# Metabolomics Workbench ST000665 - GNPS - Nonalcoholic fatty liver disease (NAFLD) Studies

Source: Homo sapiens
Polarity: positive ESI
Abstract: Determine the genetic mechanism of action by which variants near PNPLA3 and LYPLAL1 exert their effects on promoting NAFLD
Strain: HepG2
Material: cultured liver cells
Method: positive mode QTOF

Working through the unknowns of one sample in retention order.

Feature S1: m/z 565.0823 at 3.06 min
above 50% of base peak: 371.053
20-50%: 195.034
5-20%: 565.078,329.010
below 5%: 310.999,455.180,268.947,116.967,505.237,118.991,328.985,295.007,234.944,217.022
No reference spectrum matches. Ranked ion formulas (unconfirmed): C16H27N2O16P2+ (score 0.09, explains 84%).

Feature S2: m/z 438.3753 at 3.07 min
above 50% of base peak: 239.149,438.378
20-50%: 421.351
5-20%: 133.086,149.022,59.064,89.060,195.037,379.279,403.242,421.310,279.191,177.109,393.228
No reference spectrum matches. Formula: undetermined. Losses from the precursor: NH3 to 421.351. Low-mass fragments fit 133.086 C6H13O3+, 89.060 C4H9O2+.

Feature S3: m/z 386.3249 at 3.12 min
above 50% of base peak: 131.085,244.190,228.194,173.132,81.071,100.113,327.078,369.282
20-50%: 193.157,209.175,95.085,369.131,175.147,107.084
Ion formula probably C22H44NO4+.

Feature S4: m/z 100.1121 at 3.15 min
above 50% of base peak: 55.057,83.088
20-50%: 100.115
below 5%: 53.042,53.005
Ion formula C6H14N+; adduct and structure open. A better scan would help confirm this.

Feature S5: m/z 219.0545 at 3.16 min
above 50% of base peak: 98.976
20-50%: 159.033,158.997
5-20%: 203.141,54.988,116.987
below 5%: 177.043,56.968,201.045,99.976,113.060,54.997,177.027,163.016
Reads as metal adduct ion. Confidence 0.60.

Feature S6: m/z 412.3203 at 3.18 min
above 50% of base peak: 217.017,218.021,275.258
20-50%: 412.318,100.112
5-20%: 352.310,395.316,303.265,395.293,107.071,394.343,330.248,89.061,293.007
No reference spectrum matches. Formula: undetermined. Low-mass fragments fit 100.112 C6H14N+, 89.061 C4H9O2+.

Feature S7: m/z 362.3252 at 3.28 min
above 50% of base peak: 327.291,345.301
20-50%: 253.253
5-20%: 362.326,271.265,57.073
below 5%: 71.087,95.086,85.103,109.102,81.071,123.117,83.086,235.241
Likely the lipid MG 17:0 (C20H40O4, [M+NH4]+). Confidence 0.83.
Peaks:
  95.086: C7H11+
  253.253: C17H33O+
  271.265: C17H35O2+
  327.291: C20H39O3+
  345.301: C20H41O4+
  362.326: C20H44NO4+ precursor

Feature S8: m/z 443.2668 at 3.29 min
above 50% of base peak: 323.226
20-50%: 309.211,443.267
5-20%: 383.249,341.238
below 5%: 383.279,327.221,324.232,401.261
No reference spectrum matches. Ranked ion formulas (unconfirmed): C21H39N4O4S+ (score 0.09, explains 100%). Losses from the precursor: C2H4O2 to 383.249.

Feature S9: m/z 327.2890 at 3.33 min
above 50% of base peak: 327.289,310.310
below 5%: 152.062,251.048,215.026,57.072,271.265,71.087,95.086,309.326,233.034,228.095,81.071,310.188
Ion formula C20H39O3+; adduct and structure open. This ion alone may not settle the call.

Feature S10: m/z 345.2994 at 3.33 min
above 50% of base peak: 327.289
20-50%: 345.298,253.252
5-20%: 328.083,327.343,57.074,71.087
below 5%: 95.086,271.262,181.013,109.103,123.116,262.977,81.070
Tentatively the lipid MG 17:0 (C20H40O4, [M+H]+). Confidence 0.62.
Peaks:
  95.086: C7H11+
  253.252: C17H33O+
  271.262: C17H35O2+
  327.289: C20H39O3+
  345.298: C20H41O4+ precursor

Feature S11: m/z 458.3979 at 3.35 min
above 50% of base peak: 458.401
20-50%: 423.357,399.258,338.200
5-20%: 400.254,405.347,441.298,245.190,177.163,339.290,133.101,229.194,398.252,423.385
Ion formula probably C30H52NO2+.

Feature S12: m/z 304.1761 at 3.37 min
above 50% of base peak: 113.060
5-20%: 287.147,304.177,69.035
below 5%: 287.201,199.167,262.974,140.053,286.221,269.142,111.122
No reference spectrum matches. Ranked ion formulas (unconfirmed): C14H26NO6+ (score 0.34, explains 39%); C14H27ClN3O2+ (score 0.10, explains 44%). Low-mass fragments fit 113.060 C6H9O2+.

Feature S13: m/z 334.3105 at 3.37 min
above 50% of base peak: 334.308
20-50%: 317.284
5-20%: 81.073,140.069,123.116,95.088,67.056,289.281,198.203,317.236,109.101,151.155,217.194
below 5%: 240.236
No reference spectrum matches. Ranked ion formulas (unconfirmed): C22H40NO+ (score 0.66, explains 29%). Top candidate: [M+H]+ of C22H39NO. If C22H40NO+: assigned ions: 317.284 C22H37O+, 109.101 C8H13+. Losses from the precursor: NH3 to 317.284.

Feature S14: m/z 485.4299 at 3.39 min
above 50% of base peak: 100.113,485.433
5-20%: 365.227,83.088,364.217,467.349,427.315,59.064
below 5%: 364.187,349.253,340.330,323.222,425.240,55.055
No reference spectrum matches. Ranked ion formulas (unconfirmed): C28H57N2O4+ (score 0.20, explains 29%). Low-mass fragments fit 100.113 C6H14N+.

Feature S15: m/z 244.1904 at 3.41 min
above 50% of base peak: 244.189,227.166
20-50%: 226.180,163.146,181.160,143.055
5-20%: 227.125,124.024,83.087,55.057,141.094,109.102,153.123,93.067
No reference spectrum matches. Formula: undetermined. Losses from the precursor: H2O to 226.180.

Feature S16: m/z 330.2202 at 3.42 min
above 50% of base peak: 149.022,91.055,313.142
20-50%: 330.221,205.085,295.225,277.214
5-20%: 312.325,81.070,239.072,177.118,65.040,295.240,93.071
Ion formula probably C24H28N+. A better scan would help confirm this. Much of the strong signal is not assigned to this ion.

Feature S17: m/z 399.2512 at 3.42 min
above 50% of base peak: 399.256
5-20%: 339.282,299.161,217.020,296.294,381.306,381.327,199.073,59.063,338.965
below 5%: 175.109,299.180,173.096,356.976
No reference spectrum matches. Formula: undetermined.

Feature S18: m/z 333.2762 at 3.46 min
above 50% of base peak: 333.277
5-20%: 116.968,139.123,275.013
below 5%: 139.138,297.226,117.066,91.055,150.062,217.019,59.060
Ion formula probably C20H38NaO2+. This ion alone may not settle the call.

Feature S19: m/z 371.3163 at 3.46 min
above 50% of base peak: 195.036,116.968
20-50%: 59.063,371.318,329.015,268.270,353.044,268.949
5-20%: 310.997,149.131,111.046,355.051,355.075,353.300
Ion formula probably C22H43O4+. This spectrum alone may not be enough to confirm it. Much of the strong signal is not assigned to this ion.

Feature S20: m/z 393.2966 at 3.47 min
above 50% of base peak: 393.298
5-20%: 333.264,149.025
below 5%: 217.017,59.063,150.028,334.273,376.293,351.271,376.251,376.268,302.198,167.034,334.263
Ion formula probably C22H42NaO4+. This ion alone may not settle the call.

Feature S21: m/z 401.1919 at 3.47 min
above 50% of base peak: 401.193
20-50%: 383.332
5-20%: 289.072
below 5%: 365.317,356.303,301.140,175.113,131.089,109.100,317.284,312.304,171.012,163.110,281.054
Ion formula probably C21H30NaO6+.

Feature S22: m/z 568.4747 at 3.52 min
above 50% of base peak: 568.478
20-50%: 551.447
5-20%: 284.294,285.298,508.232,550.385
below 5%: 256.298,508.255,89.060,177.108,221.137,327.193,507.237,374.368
Ion formula probably C30H66NO8+. This spectrum alone may not be enough to confirm it.

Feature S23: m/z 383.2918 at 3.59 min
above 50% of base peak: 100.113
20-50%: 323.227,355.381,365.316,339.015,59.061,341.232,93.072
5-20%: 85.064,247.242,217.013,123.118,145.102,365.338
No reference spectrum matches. Formula: undetermined. Low-mass fragments fit 123.118 C9H15+, 100.113 C6H14N+, 59.061 C2H7N2+.

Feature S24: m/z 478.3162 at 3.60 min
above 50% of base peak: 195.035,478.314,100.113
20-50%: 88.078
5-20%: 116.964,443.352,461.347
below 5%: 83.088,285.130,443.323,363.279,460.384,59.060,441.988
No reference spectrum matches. Ranked ion formulas (unconfirmed): C24H48NO6S+ (score 0.10, explains 52%). Low-mass fragments fit 100.113 C6H14N+.

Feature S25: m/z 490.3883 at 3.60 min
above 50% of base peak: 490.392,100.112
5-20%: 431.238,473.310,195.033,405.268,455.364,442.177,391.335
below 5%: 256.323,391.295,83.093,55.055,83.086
Ion formula probably C30H52NO4+. Confidence 0.90.
Ranked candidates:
  Maslinic acid, CC1(C)CCC2(C(=O)O)CCC3(C)C(=CCC4C5(C)CC(O)C(O)C(C)(C)C5CCC43C)C2C1 as [M+NH4]+ 0.09
  CCOC(=O)C1CCC2C3CCC4CC(O)C(OCC)CC4(C)C3C(NC3CCCCC3)CC12C as [M+H]+ 0.06
  CC(CCC(=O)NC1CCCCC1)C1CCC2C3C(O)CC4CC(O)CCC4(C)C3CC(O)C12C as [M+H]+ 0.05
  not listed 0.80
Peaks:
  55.055: C4H7+
  100.112: C6H14N+
  391.335: C29H43+
  490.392: C30H52NO4+ precursor

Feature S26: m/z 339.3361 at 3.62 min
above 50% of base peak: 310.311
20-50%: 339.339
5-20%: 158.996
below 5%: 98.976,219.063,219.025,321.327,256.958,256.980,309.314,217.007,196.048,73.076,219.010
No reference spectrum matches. Ranked ion formulas (unconfirmed): C21H43N2O+ (score 0.89, explains 47%). Top candidate: [M+H]+ of C21H42N2O.

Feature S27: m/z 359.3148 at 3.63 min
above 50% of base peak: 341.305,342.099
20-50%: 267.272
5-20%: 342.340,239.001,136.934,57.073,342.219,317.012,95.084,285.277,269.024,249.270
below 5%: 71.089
Ion formula probably C21H43O4+. A better scan would help confirm this.

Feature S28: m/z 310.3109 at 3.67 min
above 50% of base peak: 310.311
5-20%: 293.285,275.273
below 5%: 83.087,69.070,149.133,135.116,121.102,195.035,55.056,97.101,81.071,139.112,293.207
Tentatively the lipid FA 20:1 amide (C20H39NO, [M+H]+). Confidence 0.56.
Peaks:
  69.070: C5H9+
  81.071: C6H9+
  83.087: C6H11+
  97.101: C7H13+
  121.102: C9H13+
  139.112: C9H15O+
  149.133: C11H17+
  275.273: C20H35+
  293.285: C20H37O+
  310.311: C20H40NO+ precursor

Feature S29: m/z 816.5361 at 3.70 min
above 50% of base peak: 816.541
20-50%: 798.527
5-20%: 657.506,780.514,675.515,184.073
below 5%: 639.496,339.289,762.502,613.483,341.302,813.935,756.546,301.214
Ion formula probably C43H79NO11P+. Confidence 0.60.
Peaks:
  184.073: C5H15NO4P+
  339.289: C21H39O3+
  675.515: C41H72O5P+
  780.514: C43H75NO9P+
  798.527: C43H77NO10P+
  816.541: C43H79NO11P+ precursor
